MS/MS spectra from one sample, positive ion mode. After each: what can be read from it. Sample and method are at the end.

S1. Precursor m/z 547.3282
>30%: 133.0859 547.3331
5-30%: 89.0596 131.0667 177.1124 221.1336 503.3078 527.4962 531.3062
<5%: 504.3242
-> Tentatively dodecaethylene glycol, OCCOCCOCCOCCOCCOCCOCCOCCOCCOCCOCCOCCO (C24H50O13, [M+H]+). Class: Organooxygen compounds. Estimated probability 0.60. RT 2.9 min.
Peaks: 547.3331: C24H51O13+ precursor | 531.3062: C23H47O13+ (CH4 lost) | 503.3078: C22H47O12+ (C2H4O lost) | 221.1336: C17H17+ | 177.1124: C8H17O4+ | 133.0859: C6H13O3+ | 89.0596: C4H9O2+
Structure candidates for C24H50O13 [M+H]+, most likely first: dodecaethylene glycol, OCCOCCOCCOCCOCCOCCOCCOCCOCCOCCOCCOCCO: 60% | OCCOCCOCCOCCOCCOCCCCOCCOCCOCCOCCOCCOO: 11% | COC(COCCOCCOCCOCCOCCOCCOCCOCCOCCOCCO)OC: 3% | something else: 26%

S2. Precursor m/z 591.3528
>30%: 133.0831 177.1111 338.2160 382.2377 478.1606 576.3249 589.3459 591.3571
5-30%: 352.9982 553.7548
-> Ion formula probably C26H55O14+. A better scan would help confirm this. Much of the strong signal is not assigned to this ion. RT 3.0 min.

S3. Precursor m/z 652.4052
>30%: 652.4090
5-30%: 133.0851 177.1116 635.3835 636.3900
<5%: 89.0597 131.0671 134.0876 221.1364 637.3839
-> Likely HO-PEG14-OH, OCCOCCOCCOCCOCCOCCOCCOCCOCCOCCOCCOCCOCCOCCO (C28H58O15, [M+NH4]+). Estimated probability 0.81. RT 3.0 min.
Peaks: 652.4090: C28H62NO15+ precursor | 635.3835: C28H59O15+ (NH3 lost) | 221.1364: C10H21O5+ | 177.1116: C8H17O4+ | 133.0851: C6H13O3+ | 89.0597: C4H9O2+
Structure candidates for C28H58O15 [M+NH4]+, most likely first: HO-PEG14-OH, OCCOCCOCCOCCOCCOCCOCCOCCOCCOCCOCCOCCOCCOCCO: 81% | something else: 19%

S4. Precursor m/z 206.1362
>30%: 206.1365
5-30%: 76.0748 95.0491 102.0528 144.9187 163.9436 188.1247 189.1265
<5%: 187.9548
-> Ion formula probably C9H20NO4+. A better scan would help confirm this. RT 3.0 min.

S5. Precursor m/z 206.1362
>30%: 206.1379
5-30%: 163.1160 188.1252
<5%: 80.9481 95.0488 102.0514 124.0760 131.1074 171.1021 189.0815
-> Ion formula C9H20NO4+; adduct and structure open. A better scan would help confirm this. RT 3.0 min.

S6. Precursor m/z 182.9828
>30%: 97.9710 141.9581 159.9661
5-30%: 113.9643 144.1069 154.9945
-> Likely inorganic or metal-containing ion. Estimated probability 0.80. RT 3.1 min.

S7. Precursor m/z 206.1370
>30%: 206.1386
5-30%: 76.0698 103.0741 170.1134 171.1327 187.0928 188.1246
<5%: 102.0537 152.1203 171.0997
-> Ion formula C9H20NO4+; adduct and structure open. RT 3.1 min.

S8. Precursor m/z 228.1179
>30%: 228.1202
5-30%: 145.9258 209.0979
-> Ion formula probably C9H19NNaO4+. This ion alone may not settle the call. RT 3.1 min.

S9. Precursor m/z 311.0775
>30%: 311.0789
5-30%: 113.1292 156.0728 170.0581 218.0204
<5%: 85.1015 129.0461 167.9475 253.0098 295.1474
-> Losses from the precursor: C2H8NO4P to 170.0581. Fragments with one fitting formula: 85.1015 C6H13+. Formula: undetermined. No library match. RT 3.2 min.

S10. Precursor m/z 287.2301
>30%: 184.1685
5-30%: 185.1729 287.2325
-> Tentatively carboxymethyl-dimethyl-[3-(octanoylamino)propyl]azanium, CCCCCCCC(=O)NCCC[N+](C)(C)CC(=O)[O-] (C15H30N2O3, [M+H]+). A better scan would help confirm this. Estimated probability 0.62. RT 3.3 min.
Peaks: 287.2325: C15H31N2O3+ precursor | 184.1685: C11H22NO+
Structure candidates for C15H30N2O3 [M+H]+, most likely first: carboxymethyl-dimethyl-[3-(octanoylamino)propyl]azanium, CCCCCCCC(=O)NCCC[N+](C)(C)CC(=O)[O-]: 62% | something else: 38%

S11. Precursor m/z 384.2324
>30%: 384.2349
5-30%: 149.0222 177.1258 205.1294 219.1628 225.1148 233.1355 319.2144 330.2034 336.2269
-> Ion formula probably C18H35NNaO6+. This ion alone may not settle the call. Estimated probability 0.69. RT 3.3 min.
Peaks: 384.2349: C18H35NNaO6+ precursor | 319.2144: C16H31O6+ (C2H4NNa lost) | 233.1355: C11H21O5+

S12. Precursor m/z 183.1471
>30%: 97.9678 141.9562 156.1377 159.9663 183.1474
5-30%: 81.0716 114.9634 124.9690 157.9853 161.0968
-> Likely formula C10H18N2O ([M+H]+, ion C10H19N2O+). Much of the strong signal is not assigned to this ion. RT 3.3 min.

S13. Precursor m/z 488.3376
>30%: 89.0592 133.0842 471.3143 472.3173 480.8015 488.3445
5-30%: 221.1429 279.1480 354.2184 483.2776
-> Losses from the precursor: NH3 to 471.3143. Fragments with one fitting formula: 89.0592 C4H9O2+. Commonly read as 89.0592 (polyethylene glycol unit), though other structures fit. Formula: undetermined. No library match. RT 3.4 min.

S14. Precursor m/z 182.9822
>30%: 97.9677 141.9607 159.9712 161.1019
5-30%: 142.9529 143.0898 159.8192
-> Likely inorganic or metal-containing ion. A better scan would help confirm this. Estimated probability 0.78. RT 3.4 min.

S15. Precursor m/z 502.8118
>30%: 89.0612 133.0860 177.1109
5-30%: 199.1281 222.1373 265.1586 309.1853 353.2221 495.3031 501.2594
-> Fragments with one fitting formula: 89.0612 C4H9O2+. Commonly read as 89.0612 (polyethylene glycol unit), though other structures fit. Formula: undetermined. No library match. RT 3.4 min.

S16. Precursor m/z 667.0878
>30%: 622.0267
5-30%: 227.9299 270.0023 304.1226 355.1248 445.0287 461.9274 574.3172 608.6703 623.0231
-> Losses from the precursor: C2H7N to 622.0267. Formula: undetermined. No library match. RT 3.4 min.

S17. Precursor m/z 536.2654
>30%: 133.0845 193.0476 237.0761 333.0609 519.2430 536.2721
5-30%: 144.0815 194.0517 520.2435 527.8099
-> Ion formula probably C24H42NO12+. A better scan would help confirm this. Estimated probability 0.88. RT 3.5 min.
Peaks: 536.2721: C24H42NO12+ precursor | 519.2430: C24H39O12+ (NH3 lost) | 237.0761: C12H13O5+ | 193.0476: C10H9O4+ | 133.0845: C6H13O3+

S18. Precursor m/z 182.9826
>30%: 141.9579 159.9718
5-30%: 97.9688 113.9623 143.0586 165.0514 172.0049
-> Likely inorganic or metal-containing ion. Estimated probability 0.80. RT 3.5 min.

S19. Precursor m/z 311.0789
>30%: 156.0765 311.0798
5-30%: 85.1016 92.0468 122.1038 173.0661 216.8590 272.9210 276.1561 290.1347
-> Likely Sulfadimethoxine, COc1cc(NS(=O)(=O)c2ccc(N)cc2)nc(OC)n1 or a close isomer (C12H14N4O4S, [M+H]+). RT 3.5 min.

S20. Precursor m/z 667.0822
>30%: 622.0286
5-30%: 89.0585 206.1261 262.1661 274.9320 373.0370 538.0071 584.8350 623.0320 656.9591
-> Losses from the precursor: C2H7N to 622.0286. Fragments with one fitting formula: 89.0585 C4H9O2+. Formula: undetermined. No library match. RT 3.5 min.

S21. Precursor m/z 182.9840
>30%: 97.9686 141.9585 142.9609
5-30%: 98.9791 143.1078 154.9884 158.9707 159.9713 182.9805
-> Likely inorganic or metal-containing ion. A better scan would help confirm this. Estimated probability 0.75. RT 3.6 min.

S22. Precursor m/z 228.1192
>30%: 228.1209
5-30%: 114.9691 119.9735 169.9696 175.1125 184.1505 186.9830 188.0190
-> Ion formula C9H19NNaO4+; adduct and structure open. This ion alone may not settle the call. RT 3.7 min.

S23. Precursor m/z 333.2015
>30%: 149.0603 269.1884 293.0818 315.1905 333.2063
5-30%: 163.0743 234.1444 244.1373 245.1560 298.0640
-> Ion formula probably C20H29O4+. A better scan would help confirm this. RT 3.7 min.

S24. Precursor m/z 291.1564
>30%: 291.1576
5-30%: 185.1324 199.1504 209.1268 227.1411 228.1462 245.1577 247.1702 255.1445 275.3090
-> Ion formula C17H23O4+; adduct and structure open. A better scan would help confirm this. RT 3.7 min.

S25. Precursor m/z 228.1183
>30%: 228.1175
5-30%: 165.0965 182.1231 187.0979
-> Ion formula C9H19NNaO4+; adduct and structure open. This ion alone may not settle the call. RT 3.7 min.

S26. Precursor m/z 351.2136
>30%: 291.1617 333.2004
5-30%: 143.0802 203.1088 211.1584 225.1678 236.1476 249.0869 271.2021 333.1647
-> Ion formula C20H31O5+; adduct and structure open. A better scan would help confirm this. RT 3.7 min.

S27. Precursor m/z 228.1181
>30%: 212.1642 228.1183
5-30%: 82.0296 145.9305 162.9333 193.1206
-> Ion formula probably C9H19NNaO4+. This ion alone may not settle the call. RT 3.7 min.

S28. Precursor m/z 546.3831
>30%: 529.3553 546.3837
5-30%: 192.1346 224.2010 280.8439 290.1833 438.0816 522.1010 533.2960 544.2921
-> Losses from the precursor: NH3 to 529.3553. Formula: undetermined. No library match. RT 3.7 min.

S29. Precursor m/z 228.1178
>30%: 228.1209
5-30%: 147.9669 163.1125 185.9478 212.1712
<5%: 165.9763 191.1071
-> Ion formula probably C9H19NNaO4+. This ion alone may not settle the call. RT 3.7 min.

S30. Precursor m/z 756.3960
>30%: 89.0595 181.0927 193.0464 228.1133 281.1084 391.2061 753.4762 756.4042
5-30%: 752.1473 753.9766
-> Ion formula probably C34H62NO17+. A better scan would help confirm this. Much of the strong signal is not assigned to this ion. RT 3.8 min.

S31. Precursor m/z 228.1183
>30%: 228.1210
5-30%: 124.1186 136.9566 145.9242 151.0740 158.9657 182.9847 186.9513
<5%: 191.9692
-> Ion formula probably C9H19NNaO4+. This ion alone may not settle the call. RT 3.8 min.

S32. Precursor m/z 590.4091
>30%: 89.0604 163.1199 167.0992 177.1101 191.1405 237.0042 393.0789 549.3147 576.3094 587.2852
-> Fragments with one fitting formula: 89.0604 C4H9O2+. Commonly read as 89.0604 (polyethylene glycol unit), though other structures fit. Formula: undetermined. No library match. RT 3.8 min.

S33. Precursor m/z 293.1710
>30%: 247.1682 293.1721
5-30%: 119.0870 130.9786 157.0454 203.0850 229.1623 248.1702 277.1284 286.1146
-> Ion formula probably C17H25O4+. A better scan would help confirm this. Estimated probability 0.84. RT 3.8 min.
Peaks: 293.1721: C17H25O4+ precursor | 247.1682: C16H23O2+ (CH2O2 lost) | 119.0870: C9H11+

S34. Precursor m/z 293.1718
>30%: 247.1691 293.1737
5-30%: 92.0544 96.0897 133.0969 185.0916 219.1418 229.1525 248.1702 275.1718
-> Likely formula C17H24O4 ([M+H]+, ion C17H25O4+). A better scan would help confirm this. Estimated probability 0.78. RT 3.9 min.
Peaks: 293.1737: C17H25O4+ precursor | 247.1691: C16H23O2+ (CH2O2 lost)

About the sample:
Organism or sample type: Homo sapiens
MS platform: maXis
Preparation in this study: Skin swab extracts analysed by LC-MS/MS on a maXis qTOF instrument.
Material: skin swab extract
Title: skin swabs
